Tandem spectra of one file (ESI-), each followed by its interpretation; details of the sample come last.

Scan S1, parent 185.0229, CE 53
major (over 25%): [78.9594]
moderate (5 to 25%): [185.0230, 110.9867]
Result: Reads as inorganic or metal-containing ion. RT 10.3 min.

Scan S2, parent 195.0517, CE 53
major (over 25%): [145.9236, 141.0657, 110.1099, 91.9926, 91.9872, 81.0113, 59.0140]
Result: Best ion formula, uncertain: C6H11O7-. A better scan would help confirm this. Much of the strong signal is not assigned to this ion. RT 10.3 min.

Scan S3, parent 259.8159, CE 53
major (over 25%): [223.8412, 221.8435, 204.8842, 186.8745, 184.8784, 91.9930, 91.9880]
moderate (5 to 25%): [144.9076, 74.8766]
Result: Reads as inorganic or metal-containing ion. RT 10.3 min.

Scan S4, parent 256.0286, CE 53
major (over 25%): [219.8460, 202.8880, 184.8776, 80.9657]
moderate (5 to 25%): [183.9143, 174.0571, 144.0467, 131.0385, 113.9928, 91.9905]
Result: Reads as inorganic or metal-containing ion. The spectrum may be mixed. RT 10.3 min.

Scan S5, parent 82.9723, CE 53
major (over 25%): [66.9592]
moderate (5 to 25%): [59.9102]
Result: Reads as inorganic or metal-containing ion. A better scan would help confirm this. RT 10.4 min.

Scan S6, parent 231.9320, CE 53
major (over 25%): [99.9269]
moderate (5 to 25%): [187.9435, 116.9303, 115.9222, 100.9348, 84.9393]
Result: Reads as inorganic or metal-containing ion. RT 10.4 min.

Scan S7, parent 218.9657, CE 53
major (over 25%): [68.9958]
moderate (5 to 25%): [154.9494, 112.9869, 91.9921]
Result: Likely formula C3H2F6O2 ([M+Cl]-, ion C3H2ClF6O2-). RT 10.4 min.
Assigned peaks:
  68.9958 CF3- (C2H2ClF3O2 lost)
Possible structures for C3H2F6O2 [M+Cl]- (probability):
  1,1,1,3,3,3-hexafluoropropane-2,2-diol, OC(O)(C(F)(F)F)C(F)(F)F, p=57%
  other, p=43%

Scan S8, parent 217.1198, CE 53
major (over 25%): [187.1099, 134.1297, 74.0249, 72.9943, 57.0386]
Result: Best ion formula, uncertain: C9H17N2O4-. A better scan would help confirm this. RT 10.4 min.
Assigned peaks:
  187.1099 C8H15N2O3- (CH2O lost)
  74.0249 C2H4NO2- (C7H13NO2 lost)

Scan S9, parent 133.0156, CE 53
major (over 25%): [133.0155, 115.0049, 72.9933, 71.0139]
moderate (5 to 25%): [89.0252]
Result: Best ion formula, uncertain: C5HN4O-. A better scan would help confirm this. RT 10.4 min.

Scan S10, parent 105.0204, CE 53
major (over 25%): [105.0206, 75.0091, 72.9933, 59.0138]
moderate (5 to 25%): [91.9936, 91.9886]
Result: Precursor loses CH2O to 75.0091, CH4O to 72.9933. Small ions: 75.0091 C2H3O3-, 72.9933 C2HO3-, 59.0138 C2H3O2-. RT 10.4 min.

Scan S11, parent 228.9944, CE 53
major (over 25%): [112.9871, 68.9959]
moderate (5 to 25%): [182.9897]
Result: Best ion formula, uncertain: C4H3F6O4-. RT 10.5 min.
Assigned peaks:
  182.9897 C3HF6O2- (CH2O2 lost)
  68.9959 CF3- (C3H3F3O4 lost)

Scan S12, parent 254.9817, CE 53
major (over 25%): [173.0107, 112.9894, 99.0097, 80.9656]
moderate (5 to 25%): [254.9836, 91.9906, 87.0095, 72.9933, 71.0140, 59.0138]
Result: Likely formula C6H8O9S ([M-H]-, ion C6H7O9S-). RT 10.5 min.
Assigned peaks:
  254.9836 C6H7O9S- (precursor)
  99.0097 C4H3O3- (C2H4O6S lost)
  87.0095 C3H3O3- (C3H4O6S lost)
  80.9656 HO3S- (C6H6O6 lost)
  72.9933 C2HO3- (C4H6O6S lost)
  71.0140 C3H3O2- (C3H4O7S lost)
  59.0138 C2H3O2- (C4H4O7S lost)
Possible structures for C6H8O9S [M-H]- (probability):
  ascorbic acid 2-sulfate, O=C1OC(C(O)CO)C(O)=C1OS(=O)(=O)O, p=21%
  Ascorbic acid 3-sulfate, O=C1OC(C(O)CO)C(OS(=O)(=O)O)=C1O, p=8%
  O=C1OC(C(O)CO)(S(=O)(=O)O)C(O)=C1O, p=5%
  other, p=66%

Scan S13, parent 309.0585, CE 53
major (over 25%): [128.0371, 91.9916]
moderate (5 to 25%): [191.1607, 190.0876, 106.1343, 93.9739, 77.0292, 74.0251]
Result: Likely formula C10H18N2O5S2 ([M-H]-, ion C10H17N2O5S2-). Likely class: Carboxylic acids and derivatives. A better scan would help confirm this. RT 10.5 min.
Assigned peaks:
  74.0251 C2H4NO2-
Possible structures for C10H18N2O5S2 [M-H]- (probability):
  CSCSCC(NC(=O)CCC(N)C(=O)O)C(=O)O (in silico), p=14%
  CCSSCC(NC(=O)CCC(N)C(=O)O)C(=O)O (in silico), p=4%
  other, p=82%

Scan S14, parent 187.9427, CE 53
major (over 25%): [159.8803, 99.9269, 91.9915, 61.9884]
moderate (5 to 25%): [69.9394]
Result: Reads as inorganic or metal-containing ion. RT 10.5 min.

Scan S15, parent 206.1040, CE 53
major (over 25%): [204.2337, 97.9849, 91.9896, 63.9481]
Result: Best ion formula, uncertain: C8H16NO5-. A better scan would help confirm this. Much of the strong signal is not assigned to this ion. RT 10.5 min.

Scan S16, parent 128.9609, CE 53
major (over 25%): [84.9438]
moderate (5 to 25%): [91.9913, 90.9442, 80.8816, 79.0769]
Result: Reads as inorganic or metal-containing ion. A better scan would help confirm this. RT 10.5 min.

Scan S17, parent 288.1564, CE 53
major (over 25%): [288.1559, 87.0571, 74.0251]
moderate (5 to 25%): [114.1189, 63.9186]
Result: Likely formula C12H23N3O5 ([M-H]-, ion C12H22N3O5-). RT 10.5 min.
Assigned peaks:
  288.1559 C12H22N3O5- (precursor)
  87.0571 C3H7N2O-
  74.0251 C2H4NO2-

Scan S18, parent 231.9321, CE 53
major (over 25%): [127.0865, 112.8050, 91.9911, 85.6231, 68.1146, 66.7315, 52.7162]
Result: Reads as inorganic or metal-containing ion. A better scan would help confirm this. RT 10.5 min.

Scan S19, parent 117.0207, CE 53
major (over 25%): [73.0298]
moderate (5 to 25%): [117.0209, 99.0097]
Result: Best ion formula, uncertain: C5HN4-. This ion alone may not settle the call. RT 10.6 min.

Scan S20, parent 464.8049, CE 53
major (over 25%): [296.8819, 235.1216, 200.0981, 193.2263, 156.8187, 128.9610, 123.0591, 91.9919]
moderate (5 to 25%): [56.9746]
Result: Reads as inorganic or metal-containing ion. A better scan would help confirm this. RT 10.6 min.

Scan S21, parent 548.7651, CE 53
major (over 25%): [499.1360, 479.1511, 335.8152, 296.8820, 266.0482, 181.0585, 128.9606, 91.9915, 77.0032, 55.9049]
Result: Reads as inorganic or metal-containing ion. A better scan would help confirm this. RT 10.6 min.

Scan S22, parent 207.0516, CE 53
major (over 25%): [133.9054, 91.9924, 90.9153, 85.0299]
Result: Best ion formula, uncertain: C7H11O7-. A better scan would help confirm this. Much of the strong signal is not assigned to this ion. RT 10.6 min.

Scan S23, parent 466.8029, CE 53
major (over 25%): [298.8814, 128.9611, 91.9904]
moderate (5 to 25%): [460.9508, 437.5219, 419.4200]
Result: Reads as inorganic or metal-containing ion. RT 10.7 min.

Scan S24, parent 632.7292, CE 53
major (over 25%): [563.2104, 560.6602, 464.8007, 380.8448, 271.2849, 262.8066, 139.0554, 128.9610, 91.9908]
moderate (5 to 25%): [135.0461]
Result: Reads as inorganic or metal-containing ion. A better scan would help confirm this. RT 10.7 min.

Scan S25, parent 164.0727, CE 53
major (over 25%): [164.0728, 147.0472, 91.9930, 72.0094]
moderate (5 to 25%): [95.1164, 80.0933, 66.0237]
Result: Precursor loses NH3 to 147.0472. Small ions: 72.0094 C2H2NO2-. RT 10.7 min.

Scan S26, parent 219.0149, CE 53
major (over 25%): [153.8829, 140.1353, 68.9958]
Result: Reads as inorganic or metal-containing ion. A better scan would help confirm this. RT 10.8 min.

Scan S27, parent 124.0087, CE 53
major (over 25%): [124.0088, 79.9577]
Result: Reads as inorganic or metal-containing ion. RT 10.8 min.

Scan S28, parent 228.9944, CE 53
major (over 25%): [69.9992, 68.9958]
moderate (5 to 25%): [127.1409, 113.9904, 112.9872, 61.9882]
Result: Best ion formula, uncertain: C4H3F6O4-. A better scan would help confirm this. RT 10.8 min.

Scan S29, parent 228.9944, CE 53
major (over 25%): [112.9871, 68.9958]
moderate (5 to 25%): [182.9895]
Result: Best ion formula, uncertain: C4H3F6O4-. RT 10.9 min.
Assigned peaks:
  182.9895 C3HF6O2- (CH2O2 lost)
  68.9958 CF3- (C3H3F3O4 lost)

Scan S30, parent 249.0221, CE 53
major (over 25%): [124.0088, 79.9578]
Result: Likely calcium adduct ion: CaC12H7N3O-. RT 10.9 min.

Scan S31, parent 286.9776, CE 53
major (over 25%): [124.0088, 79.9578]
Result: Reads as inorganic or metal-containing ion. A better scan would help confirm this. RT 10.9 min.

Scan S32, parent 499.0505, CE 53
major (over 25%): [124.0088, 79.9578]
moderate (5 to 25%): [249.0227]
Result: Ranked ion formulas (unconfirmed): C17H24O11PS2- (95% of fragment height). RT 11.0 min.

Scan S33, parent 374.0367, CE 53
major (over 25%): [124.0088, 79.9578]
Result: Ranked ion formulas (unconfirmed): C17H13ClN3O3S- (74% of fragment height). RT 11.0 min.

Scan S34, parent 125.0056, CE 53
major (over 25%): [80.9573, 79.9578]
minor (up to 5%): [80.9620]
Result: Reads as inorganic or metal-containing ion. The spectrum may be mixed. RT 11.0 min.

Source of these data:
MS platform: Thermo Q Exactive Orbitrap
Preparation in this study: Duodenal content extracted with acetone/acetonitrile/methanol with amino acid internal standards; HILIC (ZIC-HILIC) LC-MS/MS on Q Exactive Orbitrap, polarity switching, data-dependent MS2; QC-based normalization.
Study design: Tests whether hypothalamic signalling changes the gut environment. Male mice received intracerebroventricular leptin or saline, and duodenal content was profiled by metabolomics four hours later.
Run type: pooled QC
Sample metadata: material: Duodenum; sample source: Quality Control; treatment group: Quality Control
Project: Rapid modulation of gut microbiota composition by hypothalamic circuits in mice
